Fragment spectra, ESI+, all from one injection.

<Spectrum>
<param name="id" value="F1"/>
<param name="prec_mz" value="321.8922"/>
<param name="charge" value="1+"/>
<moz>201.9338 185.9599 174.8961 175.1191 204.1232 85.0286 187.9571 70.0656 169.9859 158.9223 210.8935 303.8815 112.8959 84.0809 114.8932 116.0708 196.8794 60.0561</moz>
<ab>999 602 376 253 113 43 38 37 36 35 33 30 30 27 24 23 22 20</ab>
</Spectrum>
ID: Reads as inorganic or metal-containing ion. Confidence 0.80. Elutes at 0.3 min.

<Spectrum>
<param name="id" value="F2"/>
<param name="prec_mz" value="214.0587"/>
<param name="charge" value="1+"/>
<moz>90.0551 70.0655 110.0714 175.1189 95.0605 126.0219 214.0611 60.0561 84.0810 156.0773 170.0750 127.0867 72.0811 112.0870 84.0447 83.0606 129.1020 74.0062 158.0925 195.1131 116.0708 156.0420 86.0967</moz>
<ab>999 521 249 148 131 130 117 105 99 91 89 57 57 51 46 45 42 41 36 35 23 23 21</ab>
<ann>"C3H8NO2+ loss of C3H5KN2O" "C4H8N+ loss of C2H5KN2O3" "C5H8N3+ loss of CH5KO3" "" "C5H7N2+ loss of CH6KNO3" "" "precursor" "" "C5H10N+ loss of CH3KN2O3" "C6H10N3O2+ loss of H3KO" "" "C6H11N2O+ loss of H2KNO2" "C4H10N+ loss of C2H3KN2O3" "C5H10N3+ loss of CH3KO3" "C4H6NO+ loss of C2H7KN2O2" "C4H7N2+ loss of C2H6KNO3" "C6H13N2O+ loss of KNO2" "" "" "" "" "" ""</ann>
</Spectrum>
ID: Tentative composition C6H13KN3O3+. A better scan would help confirm this. Confidence 0.74. Elutes at 0.3 min.
Ranked candidates for C6H13N3O3 [M+K]+: Citrulline, NC(=O)NCCCC(N)C(=O)O 18%; none of these 82%

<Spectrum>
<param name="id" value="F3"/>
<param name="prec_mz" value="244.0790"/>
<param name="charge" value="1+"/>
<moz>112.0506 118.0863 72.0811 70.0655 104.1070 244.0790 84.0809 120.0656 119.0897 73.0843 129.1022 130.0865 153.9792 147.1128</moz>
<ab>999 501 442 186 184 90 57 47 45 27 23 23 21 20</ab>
<ann>"" "C5H12NO2+ loss of C3H3NaO4" "C4H10N+ loss of C4H5NaO6" "C4H8N+ loss of C4H7NaO6" "C5H14NO+ loss of C3HNaO5" "precursor" "C5H10N+ loss of C3H5NaO6" "C4H10NO3+ loss of C4H5NaO3" "" "" "" "" "" ""</ann>
</Spectrum>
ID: Ion C8H15NNaO6+, likely [M+Na]+ of C8H15NO6; structure open. A better scan would help confirm this. Confidence 0.92. Elutes at 0.3 min.
Ranked candidates for C8H15NO6 [M+Na]+: N-acetylglucosamine, CC(=O)NC1C(O)OC(CO)C(O)C1O 43%; N-Acetyl-D-Mannosamine, CC(=O)NC(C=O)C(O)C(O)C(O)CO 7%; CN(C=O)C1C(O)OC(CO)C(O)C1O 6%; none of these 44%

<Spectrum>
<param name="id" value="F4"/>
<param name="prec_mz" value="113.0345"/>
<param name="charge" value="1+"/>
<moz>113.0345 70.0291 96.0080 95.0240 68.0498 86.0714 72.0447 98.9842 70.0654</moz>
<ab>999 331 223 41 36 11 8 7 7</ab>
<ann>"precursor" "C3H4NO+ loss of HNCO" "C4H2NO2+ loss of NH3" "C4H3N2O+ loss of H2O" "" "" "" "" ""</ann>
</Spectrum>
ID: [M+H]+ of C4H4N2O2, probably Uracil, O=c1cc[nH]c(=O)[nH]1. Class: Diazines. Confidence 0.83. Elutes at 0.3 min.
Ranked candidates for C4H4N2O2 [M+H]+: Uracil, O=c1cc[nH]c(=O)[nH]1 83%; none of these 17%

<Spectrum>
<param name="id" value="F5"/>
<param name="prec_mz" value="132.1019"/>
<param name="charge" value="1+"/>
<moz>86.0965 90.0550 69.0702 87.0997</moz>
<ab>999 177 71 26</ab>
<ann>"C5H12N+ loss of CH2O2" "C3H8NO2+ loss of C3H6" "C5H9+ loss of CH5NO2" ""</ann>
</Spectrum>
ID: Tentatively Leucine, CC(C)CC(N)C(=O)O or a related isomer (C6H13NO2, [M+H]+). Class: Carboxylic acids and derivatives. Confidence 0.55. Elutes at 0.3 min.
Ranked candidates for C6H13NO2 [M+H]+: Leucine, CC(C)CC(N)C(=O)O 55%; Isoleucine, CCC(C)C(N)C(=O)O 6%; none of these 39%

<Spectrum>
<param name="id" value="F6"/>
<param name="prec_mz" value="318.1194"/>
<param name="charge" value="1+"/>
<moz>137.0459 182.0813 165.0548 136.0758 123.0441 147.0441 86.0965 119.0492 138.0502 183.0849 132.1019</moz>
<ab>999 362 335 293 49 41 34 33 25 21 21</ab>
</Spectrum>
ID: Formula candidates: C14H24NO3S2+, score 0.66; C14H16N5O4+, score 0.31. Top candidate: [M+H]+ of C14H23NO3S2. Under C14H24NO3S2+: peaks explained: 182.0813 C9H12NO3+, 165.0548 C9H9O3+, 147.0441 C9H7O2+, 137.0459 C5H13S2+, 136.0758 C8H10NO+, 123.0441 C7H7O2+. Elutes at 0.3 min.

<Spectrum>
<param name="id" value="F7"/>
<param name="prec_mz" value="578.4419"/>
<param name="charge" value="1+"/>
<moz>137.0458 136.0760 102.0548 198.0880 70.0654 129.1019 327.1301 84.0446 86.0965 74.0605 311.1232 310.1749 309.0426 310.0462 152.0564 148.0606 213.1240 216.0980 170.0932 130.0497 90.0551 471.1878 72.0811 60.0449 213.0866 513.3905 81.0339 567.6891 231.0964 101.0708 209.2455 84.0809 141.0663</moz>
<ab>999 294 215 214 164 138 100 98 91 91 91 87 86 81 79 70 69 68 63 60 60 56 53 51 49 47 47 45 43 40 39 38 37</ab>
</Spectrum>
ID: Small ions: 148.0606 C5H10NO4+, 137.0458 C5H5N4O+, 136.0760 C8H10NO+, 130.0497 C5H8NO3+, 102.0548 C4H8NO2+, 90.0551 C3H8NO2+, 86.0965 C5H12N+, 84.0446 C4H6NO+, 74.0605 C3H8NO+, 72.0811 C4H10N+, 70.0654 C4H8N+, 60.0449 C2H6NO+. Commonly read as 136.0760 (tyrosine immonium), 70.0654 (proline immonium), though other structures fit. Elutes at 0.4 min.

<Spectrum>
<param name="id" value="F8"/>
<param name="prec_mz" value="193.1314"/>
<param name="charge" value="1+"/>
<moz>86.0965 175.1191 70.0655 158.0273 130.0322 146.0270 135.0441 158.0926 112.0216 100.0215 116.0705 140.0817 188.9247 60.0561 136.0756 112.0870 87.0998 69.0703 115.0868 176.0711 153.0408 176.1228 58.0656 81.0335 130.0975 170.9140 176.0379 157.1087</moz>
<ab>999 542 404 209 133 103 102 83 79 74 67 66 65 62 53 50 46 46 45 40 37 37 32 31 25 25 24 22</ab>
<ann>"C5H12N+ loss of C4H6NNaO" "" "C4H8N+ loss of C5H10NNaO" "" "" "" "" "" "" "" "" "" "" "" "" "" "" "C5H9+ loss of C4H9N2NaO" "C5H11N2O+ loss of C4H7Na" "" "" "" "" "" "" "" "" ""</ann>
</Spectrum>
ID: Tentative composition C9H18N2NaO+. Another ion of the same compound would help confirm this. Confidence 0.55. Elutes at 0.4 min.

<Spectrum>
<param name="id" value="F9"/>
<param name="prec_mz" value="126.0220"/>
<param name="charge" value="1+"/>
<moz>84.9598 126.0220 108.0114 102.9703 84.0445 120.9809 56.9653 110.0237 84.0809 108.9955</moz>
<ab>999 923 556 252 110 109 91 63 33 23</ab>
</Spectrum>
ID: Ion formula C2H8NO3S+; adduct and structure open. Possibly formed in the source. Elutes at 0.4 min.

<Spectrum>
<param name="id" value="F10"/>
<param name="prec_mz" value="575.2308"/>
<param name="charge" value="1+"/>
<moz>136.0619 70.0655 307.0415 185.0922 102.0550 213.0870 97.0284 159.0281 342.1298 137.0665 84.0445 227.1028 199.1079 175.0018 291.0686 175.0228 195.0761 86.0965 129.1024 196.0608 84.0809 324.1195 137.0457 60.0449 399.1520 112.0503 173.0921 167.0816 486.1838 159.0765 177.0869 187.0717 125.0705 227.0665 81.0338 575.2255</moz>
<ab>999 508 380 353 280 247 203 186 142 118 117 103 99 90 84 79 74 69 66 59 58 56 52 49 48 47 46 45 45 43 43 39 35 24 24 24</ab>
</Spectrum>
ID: Formula candidates: C22H35N6O12+, score 0.23. Small ions: 137.0457 C5H5N4O+, 136.0619 C5H6N5+, 129.1024 C6H13N2O+, 102.0550 C4H8NO2+, 97.0284 C5H5O2+, 86.0965 C5H12N+, 84.0809 C5H10N+, 84.0445 C4H6NO+, 70.0655 C4H8N+. Commonly read as 136.0619 (protonated adenine), 70.0655 (proline immonium), though other structures fit. Elutes at 0.4 min.

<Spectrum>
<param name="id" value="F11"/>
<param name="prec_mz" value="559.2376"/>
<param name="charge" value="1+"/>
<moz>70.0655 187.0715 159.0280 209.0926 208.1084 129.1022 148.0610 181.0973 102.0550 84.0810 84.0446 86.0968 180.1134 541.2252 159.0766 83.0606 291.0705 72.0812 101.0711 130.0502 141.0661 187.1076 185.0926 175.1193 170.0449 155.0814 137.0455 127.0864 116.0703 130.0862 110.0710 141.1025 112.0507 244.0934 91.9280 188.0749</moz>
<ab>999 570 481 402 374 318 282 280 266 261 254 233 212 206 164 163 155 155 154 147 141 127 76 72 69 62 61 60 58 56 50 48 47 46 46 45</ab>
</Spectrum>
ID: Formula candidates: C31H35N4O4S+, score 0.18; C23H31N10O7+, score 0.09. Small ions: 159.0766 C6H11N2O3+, 155.0814 C7H11N2O2+, 141.0661 C6H9N2O2+, 130.0862 C6H12NO2+, 130.0502 C5H8NO3+, 129.1022 C6H13N2O+, 116.0703 C5H10NO2+, 110.0710 C5H8N3+, 102.0550 C4H8NO2+, 101.0711 C4H9N2O+, 86.0968 C5H12N+, 84.0810 C5H10N+, 84.0446 C4H6NO+, 83.0606 C4H7N2+, 72.0812 C4H10N+, 70.0655 C4H8N+. Commonly read as 86.0968 (leucine or isoleucine immonium), 84.0810 (lysine or pipecolate immonium), 84.0446 (glutamate or glutamine fragment), though other structures fit. Elutes at 0.4 min.

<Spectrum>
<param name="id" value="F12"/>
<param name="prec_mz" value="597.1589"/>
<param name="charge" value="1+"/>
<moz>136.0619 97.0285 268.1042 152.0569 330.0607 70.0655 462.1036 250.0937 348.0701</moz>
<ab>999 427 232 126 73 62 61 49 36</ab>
<ann>"C5H6N5+" "C5H5O2+" "" "C5H6N5O+" "" "C4H8N+" "" "" ""</ann>
</Spectrum>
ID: Tentatively Nc1ncnc2c1ncn2C1OC(COP(=O)(O)OC2C(CO)OC(n3cnc4c(N)ncnc43)C2O)C(O)C1O or a related isomer (C20H25N10O10P, [M+H]+). Class: Purine nucleotides. Confidence 0.52. Elutes at 0.5 min.
Ranked candidates for C20H25N10O10P [M+H]+: Nc1ncnc2c1ncn2C1OC(COP(=O)(O)OC2C(CO)OC(n3cnc4c(N)ncnc43)C2O)C(O)C1O 32%; Nc1ncnc2c1ncn2C1OC(COP(=O)(O)OC2C(O)C(CO)OC2n2cnc3c(N)ncnc32)C(O)C1O 10%; Nc1ncnc2c1ncn2C1OC(COP(=O)(O)OCC2OC(n3cnc4c(N)ncnc43)C(O)C2O)C(O)C1O 4%; COC1OC(n2cnc3c(N)ncnc32)C(O)C1OP(=O)(O)OCC1OC(n2cnc3c(N)ncnc32)C(O)C1O 4%; none of these 50%

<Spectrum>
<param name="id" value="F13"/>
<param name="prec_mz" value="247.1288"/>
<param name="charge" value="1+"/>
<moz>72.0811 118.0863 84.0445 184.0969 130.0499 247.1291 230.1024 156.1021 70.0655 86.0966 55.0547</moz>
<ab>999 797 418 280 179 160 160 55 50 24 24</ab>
<ann>"C4H10N+ valine immonium" "C5H12NO2+ from *NC(C(=O)O)C(C)C" "C4H6NO+ loss of C6H13NO4" "C9H14NO3+ loss of CH5NO2" "C5H8NO3+ from *C(=O)CCC(N)C(=O)O" "precursor" "C10H16NO5+ loss of NH3" "C8H14NO2+ loss of C2H5NO3" "C4H8N+ loss of C6H11NO5" "" ""</ann>
</Spectrum>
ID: [M+H]+ of C10H18N2O5, probably gamma-glutamylvaline, CC(C)C(NC(=O)CCC(N)C(=O)O)C(=O)O. Class: Carboxylic acids and derivatives. Confidence 0.71. Elutes at 0.5 min.
Ranked candidates for C10H18N2O5 [M+H]+: gamma-glutamylvaline, CC(C)C(NC(=O)CCC(N)C(=O)O)C(=O)O 71%; 2-amino-5-[[(1S)-1-carboxybutyl]amino]-5-oxopentanoic acid, CCCC(NC(=O)CCC(N)C(=O)O)C(=O)O 4%; none of these 25%

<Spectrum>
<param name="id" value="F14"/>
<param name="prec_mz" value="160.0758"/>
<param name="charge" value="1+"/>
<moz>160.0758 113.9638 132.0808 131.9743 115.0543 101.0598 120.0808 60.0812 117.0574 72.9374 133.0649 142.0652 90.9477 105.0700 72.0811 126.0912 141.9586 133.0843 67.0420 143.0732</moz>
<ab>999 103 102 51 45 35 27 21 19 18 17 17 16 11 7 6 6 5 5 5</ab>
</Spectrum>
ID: Ion formula C10H10NO+; adduct and structure open. Elutes at 0.5 min.

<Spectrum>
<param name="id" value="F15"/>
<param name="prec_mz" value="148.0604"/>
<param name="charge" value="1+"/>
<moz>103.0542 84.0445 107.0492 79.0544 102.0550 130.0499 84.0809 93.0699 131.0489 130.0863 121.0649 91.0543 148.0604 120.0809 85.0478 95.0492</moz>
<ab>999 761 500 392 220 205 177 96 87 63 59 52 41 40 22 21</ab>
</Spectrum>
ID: Ion formula C5H10NO4+; adduct and structure open. Much of the strong signal is not assigned to this ion. Elutes at 0.5 min.
